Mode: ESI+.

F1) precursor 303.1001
- > 15 %: 84.0444 [C4H6NO+] 85.0284 [C4H5O2+] 95.0855 [C7H11+] 130.0499 [C5H8NO3+] 172.0426 [C7H10NO2S+] 197.0742 [C9H13N2OS+] 197.1284 [C10H17N2O2+] 198.0584 [C9H12NO2S+] 215.0849 [C9H15N2O2S+] 257.0951 [C11H17N2O3S+] 261.0898 [C10H17N2O4S+]
- ≤ 15 %: 86.0964 [C5H12N+] 88.0394 [C3H6NO2+] 101.0417 [C5H9S+] 123.0803 [C8H11O+] 132.1017 [C6H14NO2+] 140.0704 [C7H10NO2+] 141.0909 [C8H13O2+] 170.0633 [C8H12NOS+] 225.1109 [C12H17O4+] 243.1354 244.0639 [C10H14NO4S+]
-> C12H19N2O5S+; most likely C12H18N2O5S as [M+H]+. No structure assigned. Class: Carboxylic acids and derivatives. Observed at 2.0 min.

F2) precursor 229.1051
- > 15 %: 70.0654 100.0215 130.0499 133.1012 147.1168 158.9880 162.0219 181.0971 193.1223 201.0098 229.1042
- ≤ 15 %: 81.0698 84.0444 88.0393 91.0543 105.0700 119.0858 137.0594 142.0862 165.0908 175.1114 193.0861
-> Fragments with one fitting formula: 119.0858 C9H11+, 105.0700 C8H9+, 91.0543 C7H7+, 84.0444 C4H6NO+, 81.0698 C6H9+, 70.0654 C4H8N+. Commonly read as 84.0444 (glutamate or glutamine fragment), 70.0654 (proline immonium), though other structures fit. Formula: undetermined. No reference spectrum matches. Observed at 2.0 min.

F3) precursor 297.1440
- > 15 %: 61.0401 84.0808 [C5H10N+] 97.1013 [C7H13+] 114.0662 126.0217 130.0496 [C5H8NO3+] 130.0863 [C6H12NO2+] 177.0546 [C10H9O3+] 250.1100 297.1427 [C14H21N2O5+ precursor]
- ≤ 15 %: 81.0702 [C6H9+] 88.0392 [C3H6NO2+] 109.0647 [C7H9O+] 136.0612 [C4H10NO4+] 140.0703 [C7H10NO2+] 145.0286 [C9H5O2+] 183.1013 [C10H15O3+] 192.0657 [C10H10NO3+] 192.1382 [C12H18NO+] 211.0640 220.0603 [C11H10NO4+] 222.1132 [C12H16NO3+]
-> Tentative composition C14H21N2O5+. This spectrum alone may not be enough to confirm it. Observed at 1.9 min.

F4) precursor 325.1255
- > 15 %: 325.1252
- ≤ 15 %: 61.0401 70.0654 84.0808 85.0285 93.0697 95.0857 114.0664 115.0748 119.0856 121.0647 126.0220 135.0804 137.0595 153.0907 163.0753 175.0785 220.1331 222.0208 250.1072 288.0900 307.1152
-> Precursor loses H2O to 307.1152. Fragments with one fitting formula: 119.0856 C9H11+, 95.0857 C7H11+, 93.0697 C7H9+, 85.0285 C4H5O2+, 84.0808 C5H10N+, 70.0654 C4H8N+. Commonly read as 84.0808 (lysine or pipecolate immonium), 70.0654 (proline immonium), though other structures fit. Formula: undetermined. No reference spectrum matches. Observed at 1.9 min.

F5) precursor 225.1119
- > 15 %: 95.0492 [C6H7O+] 113.0596 [C6H9O2+] 119.0856 [C9H11+] 147.0805 [C10H11O+] 149.0233 150.0267 161.0960 [C11H13O+] 162.0910 189.0902 [C12H13O2+]
- ≤ 15 %: 67.0544 [C5H7+] 71.0493 [C4H7O+] 91.0542 [C7H7+] 105.0699 [C8H9+] 107.0492 [C7H7O+] 114.0663 133.1013 [C10H13+] 143.0525 143.0856 [C11H11+] 165.0910 [C10H13O2+] 178.0978 [C11H14O2+•] 179.1059 [C11H15O2+] 207.1014 [C12H15O3+]
-> C12H17O4+; most likely C12H16O4 as [M+H]+. No structure assigned. Observed at 2.0 min.

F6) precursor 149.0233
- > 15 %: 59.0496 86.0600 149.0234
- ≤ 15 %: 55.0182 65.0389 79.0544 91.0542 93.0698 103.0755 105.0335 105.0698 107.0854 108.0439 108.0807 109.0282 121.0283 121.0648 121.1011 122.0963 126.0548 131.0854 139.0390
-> Tentative composition C8H5O3+. Much of the strong signal is not assigned to this ion. Observed at 2.0 min.

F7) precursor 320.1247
- > 15 %: 85.0285 [C4H5O2+] 120.0808 [C8H10N+] 155.0450 [C6H7N2O3+] 166.0863 [C9H12NO2+] 188.0706 [C11H10NO2+] 203.1067 [C13H15O2+] 207.1011 [C12H15O3+] 231.1019 [C14H15O3+] 267.1224 [C12H17N3O4+•] 274.1191 [C14H16N3O3+]
- ≤ 15 %: 61.0401 86.0318 86.0964 [C5H12N+] 102.0551 [C4H8NO2+] 143.0452 [C5H7N2O3+] 146.0595 [C9H8NO+] 159.0916 [C10H11N2+] 165.0545 [C9H9O3+] 189.0909 [C12H13O2+] 205.0983 [C11H13N2O2+] 221.1174 [C13H17O3+] 249.1123 [C14H17O4+]
-> [M+H]+ of C15H17N3O5; a weak lead is aspartyltryptophan, NC(CC(=O)O)C(=O)NC(Cc1c[nH]c2ccccc12)C(=O)O or something close to it. Class: Carboxylic acids and derivatives. Observed at 1.9 min.
Candidates for C15H17N3O5 [M+H]+, with the chance of each: aspartyltryptophan, NC(CC(=O)O)C(=O)NC(Cc1c[nH]c2ccccc12)C(=O)O (0.20) | not listed (0.80)

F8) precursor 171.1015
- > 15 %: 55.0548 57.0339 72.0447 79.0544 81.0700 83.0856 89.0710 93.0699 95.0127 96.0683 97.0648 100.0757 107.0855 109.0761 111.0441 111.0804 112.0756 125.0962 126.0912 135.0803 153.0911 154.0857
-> Precursor loses H2O to 153.0911, CH2O2 to 125.0962, C2H4O2 to 111.0804, CH2O2 + H2O to 107.0855. Fragments with one fitting formula: 125.0962 C8H13O+, 111.0441 C6H7O2+, 109.0761 C6H9N2+, 107.0855 C8H11+, 100.0757 C5H10NO+, 97.0648 C6H9O+, 93.0699 C7H9+, 83.0856 C6H11+, 81.0700 C6H9+, 79.0544 C6H7+, 57.0339 C3H5O+, 55.0548 C4H7+. Formula: undetermined. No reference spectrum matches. Observed at 2.0 min.

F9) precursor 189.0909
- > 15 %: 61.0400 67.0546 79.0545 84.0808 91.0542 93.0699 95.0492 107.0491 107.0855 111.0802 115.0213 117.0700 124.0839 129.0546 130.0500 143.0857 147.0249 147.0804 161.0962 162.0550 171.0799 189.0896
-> Precursor loses H2O to 171.0799, CO to 161.0962, C2H2O to 147.0804, CH2O2 to 143.0857. Fragments with one fitting formula: 143.0857 C11H11+, 117.0700 C9H9+, 107.0855 C8H11+, 95.0492 C6H7O+, 93.0699 C7H9+, 91.0542 C7H7+, 84.0808 C5H10N+, 79.0545 C6H7+, 67.0546 C5H7+. Commonly read as 91.0542 (benzyl or tropylium), 84.0808 (lysine or pipecolate immonium), though other structures fit. Formula: undetermined. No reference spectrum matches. Observed at 2.0 min.

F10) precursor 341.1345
- > 15 %: 120.0444 [C7H6NO+] 195.0764 [C9H11N2O3+]
- ≤ 15 %: 75.0444 [C3H7O2+] 85.0285 [C4H5O2+] 114.0660 121.0479 135.0802 [C9H11O+] 147.0913 [C9H11N2+] 162.0548 [C9H8NO2+] 166.0862 [C9H12NO2+]
-> Tentative composition C15H21N2O7+. Observed at 2.0 min.
Candidates for C15H20N2O7 [M+H]+, with the chance of each: CC1OC(Nc2ccccc2C(=O)NCC(=O)O)C(O)C(O)C1O (in silico) (0.15) | not listed (0.85)

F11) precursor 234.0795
- > 15 %: 61.0110 [C2H5S+] 61.0400 69.0702 [C5H9+] 71.0494 [C4H7O+] 78.0374 [C2H8NS+] 97.0648 [C6H9O+] 105.0698 [C8H9+] 135.0804 [C9H11O+] 143.0703 [C7H11O3+] 146.0271 [C5H8NO2S+] 147.0109 [C5H7O3S+] 148.0790 [C6H14NOS+] 151.0754 [C9H11O2+] 153.0910 [C9H13O2+] 161.0811 [C7H13O4+] 163.0753 164.0376 [C5H10NO3S+] 181.0867 197.0808 199.0965 217.1073
- ≤ 15 %: 93.0699 [C7H9+]
-> C9H16NO4S+; most likely C9H15NO4S as [M+H]+. No structure assigned. Observed at 1.9 min.
Candidates for C9H15NO4S [M+H]+, with the chance of each: CC(C)C(=O)NCCSC(=O)CC(=O)O (0.22) | not listed (0.78)

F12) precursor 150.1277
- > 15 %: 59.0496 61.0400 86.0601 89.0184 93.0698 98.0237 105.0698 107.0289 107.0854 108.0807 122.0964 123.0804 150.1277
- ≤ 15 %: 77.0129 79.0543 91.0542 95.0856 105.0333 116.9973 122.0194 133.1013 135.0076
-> The ion is C10H16N+. This ion alone may not settle the call. Observed at 1.9 min.

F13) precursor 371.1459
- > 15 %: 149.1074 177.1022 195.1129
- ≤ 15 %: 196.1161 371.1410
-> Candidate ion formulas, none certain: C17H19N6O4+ (95% of fragment height). Top candidate: [M+H]+ of C17H18N6O4. Assuming C17H19N6O4+: fragments: 195.1129 C10H15N2O2+, 177.1022 C10H13N2O+, 149.1074 C9H13N2+. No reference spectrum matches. Observed at 1.9 min.

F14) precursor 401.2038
- > 15 %: 70.0654 [C4H8N+] 86.0965 [C5H12N+] 114.0661 [C4H8N3O+] 116.0706 [C5H10NO2+] 149.0596 [C9H9O2+] 202.1072 [C9H16NO4+] 209.0809 [C11H13O4+] 225.1087 [C7H17N2O6+]
- ≤ 15 %: 123.1164 [C9H15+] 145.0495 [C6H9O4+] 173.0553 [C6H9N2O4+] 191.0704 [C11H11O3+] 229.1547 [C11H21N2O3+] 258.1457 [C11H20N3O4+] 286.1386 [C12H20N3O5+] 299.0907
-> C17H29N4O7+; most likely C17H28N4O7 as [M+H]+. No structure assigned. Observed at 2.0 min.

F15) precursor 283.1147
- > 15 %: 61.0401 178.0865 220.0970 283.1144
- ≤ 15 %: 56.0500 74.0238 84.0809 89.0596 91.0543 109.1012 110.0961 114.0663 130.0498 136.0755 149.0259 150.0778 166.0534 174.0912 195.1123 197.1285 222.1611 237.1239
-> Fragments with one fitting formula: 130.0498 C5H8NO3+, 110.0961 C7H12N+, 109.1012 C8H13+, 91.0543 C7H7+, 89.0596 C4H9O2+, 74.0238 C2H4NO2+, 56.0500 C3H6N+. Formula: undetermined. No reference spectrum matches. Observed at 2.0 min.

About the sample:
Sample origin: Homo sapiens
Acquired on: Q Exactive
Sample: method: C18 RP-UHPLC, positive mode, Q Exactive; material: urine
Project: IIN - Seed Urine Data
Repository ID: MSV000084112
